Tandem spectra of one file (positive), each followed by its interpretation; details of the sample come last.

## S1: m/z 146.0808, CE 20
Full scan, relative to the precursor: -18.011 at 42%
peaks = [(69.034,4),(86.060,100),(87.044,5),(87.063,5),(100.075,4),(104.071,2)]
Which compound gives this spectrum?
Likely 4-acetamidobutanoate, CC(=O)NCCCC(=O)O (C6H11NO3, [M+H]+). (p = 0.76). Observed at 5.5 min.
Possible structures for C6H11NO3 [M+H]+ (probability): 4-acetamidobutanoate, CC(=O)NCCCC(=O)O: 0.76; something else: 0.24
Annotated peaks: 87.044: C4H7O2+ (*CCCC(=O)O); 86.060: C4H8NO+ (*CCNC(C)=O); 69.034: C4H5O+ (C2H7NO2 lost)

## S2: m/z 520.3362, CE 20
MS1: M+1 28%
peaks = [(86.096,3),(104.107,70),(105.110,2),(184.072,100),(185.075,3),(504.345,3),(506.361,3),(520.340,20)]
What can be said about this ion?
Likely formula C26H50NO7P ([M+H]+, ion C26H51NO7P+). (p = 0.96). Observed at 5.9 min.
Annotated peaks: 520.340: precursor; 184.072: C5H15NO4P+; 104.107: C5H14NO+

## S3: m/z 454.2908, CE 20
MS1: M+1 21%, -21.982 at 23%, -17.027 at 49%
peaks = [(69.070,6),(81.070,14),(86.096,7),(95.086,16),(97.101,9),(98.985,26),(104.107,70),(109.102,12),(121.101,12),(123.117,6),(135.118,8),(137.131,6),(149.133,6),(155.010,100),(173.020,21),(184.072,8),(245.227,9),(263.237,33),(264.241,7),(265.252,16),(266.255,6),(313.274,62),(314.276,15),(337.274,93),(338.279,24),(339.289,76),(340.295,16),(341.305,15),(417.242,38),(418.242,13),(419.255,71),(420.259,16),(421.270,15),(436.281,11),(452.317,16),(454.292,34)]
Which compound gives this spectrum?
Composition C21H45NO7P+; not identified further. This scan alone may not settle the call. (p = 0.97). Observed at 5.7 min.
Annotated peaks: 454.292: precursor; 436.281: C21H43NO6P+ (H2O lost); 419.255: C21H40O6P+ (H2O + NH3 lost); 313.274: C19H37O3+; 265.252: C18H33O+; 263.237: C18H31O+; 245.227: C18H29+; 184.072: C5H15NO4P+; 173.020: C3H10O6P+; 155.010: C3H8O5P+; 149.133: C11H17+; 137.131: C10H17+; 135.118: C10H15+; 123.117: C9H15+; 121.101: C9H13+; 109.102: C8H13+; 104.107: C5H14NO+; 98.985: H4O4P+; 97.101: C7H13+; 95.086: C7H11+; 86.096: C5H12N+; 81.070: C6H9+; 69.070: C5H9+

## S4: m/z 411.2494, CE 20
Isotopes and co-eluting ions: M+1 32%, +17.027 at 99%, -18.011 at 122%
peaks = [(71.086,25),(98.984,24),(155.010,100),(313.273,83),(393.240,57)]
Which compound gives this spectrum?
Probably LPA 16:0, C19H39O7P, as [M+H]+. (p = 0.73). Observed at 5.7 min.
Annotated peaks: 393.240: C19H38O6P+ (H2O lost); 313.273: C19H37O3+ (H3PO4 lost); 155.010: C3H8O5P+; 98.984: H4O4P+; 71.086: C5H11+

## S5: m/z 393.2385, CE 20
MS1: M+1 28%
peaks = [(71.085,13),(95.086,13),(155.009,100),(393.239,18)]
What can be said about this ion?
Composition C19H38O6P+; not identified further. This scan alone may not settle the call. (p = 0.94). Observed at 5.7 min.
Possible structures for C19H37O6P [M+H]+ (probability): CPA(16:0/0:0), CCCCCCCCCCCCCCCC(=O)OCC1COP(=O)(O)O1: 0.44; something else: 0.56
Annotated peaks: 393.239: precursor; 155.009: C3H8O5P+; 95.086: C7H11+; 71.085: C5H11+

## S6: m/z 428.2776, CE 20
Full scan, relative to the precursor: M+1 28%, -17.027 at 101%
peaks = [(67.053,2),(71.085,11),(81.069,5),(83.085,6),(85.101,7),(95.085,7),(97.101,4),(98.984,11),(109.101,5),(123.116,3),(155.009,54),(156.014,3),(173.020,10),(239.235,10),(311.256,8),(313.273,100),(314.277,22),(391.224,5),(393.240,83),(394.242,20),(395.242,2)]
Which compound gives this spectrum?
Tentative composition C19H43NO7P+. Another ion of the same compound would help confirm this. (p = 0.73). Observed at 5.7 min.
Annotated peaks: 393.240: C19H38O6P+ (H2O + NH3 lost); 239.235: C16H31O+; 173.020: C3H10O6P+; 155.009: C3H8O5P+; 109.101: C8H13+; 98.984: H4O4P+; 95.085: C7H11+; 85.101: C6H13+; 83.085: C6H11+; 81.069: C6H9+; 71.085: C5H11+

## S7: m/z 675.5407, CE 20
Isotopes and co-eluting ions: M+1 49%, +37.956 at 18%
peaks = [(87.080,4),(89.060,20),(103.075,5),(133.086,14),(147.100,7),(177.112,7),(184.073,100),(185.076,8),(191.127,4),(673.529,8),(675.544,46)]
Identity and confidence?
Probably SM 32:1;O2, C37H75N2O6P, as [M+H]+. (p = 0.79). Observed at 5.6 min.
Annotated peaks: 675.544: precursor; 184.073: C5H15NO4P+; 147.100: C7H15O3+; 103.075: C5H11O2+; 87.080: C5H11O+

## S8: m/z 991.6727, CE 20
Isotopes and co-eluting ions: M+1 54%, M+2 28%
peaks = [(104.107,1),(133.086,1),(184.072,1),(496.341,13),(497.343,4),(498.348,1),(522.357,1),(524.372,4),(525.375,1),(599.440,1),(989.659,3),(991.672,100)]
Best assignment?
Tentative composition C48H101N2O14P2+. (p = 0.62). Observed at 5.6 min.
Annotated peaks: 991.672: precursor; 184.072: C5H15NO4P+; 104.107: C5H14NO+

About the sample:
Sample origin: Homo sapiens
MS platform: Bruker Impact II QqTOF
Study design: Serum metabolomics of adults with NAFLD-related cirrhosis, grouped as compensated or decompensated at baseline. The study asks whether serum metabolic signatures support gut microbial signatures of hepatic decompensation.
Method: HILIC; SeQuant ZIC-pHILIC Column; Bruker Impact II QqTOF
Clinical group: decompensated NAFLD-related cirrhosis
Material: serum
This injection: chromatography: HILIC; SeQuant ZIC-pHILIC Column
Study: Cirrhosis-related metabolomics study
Accession: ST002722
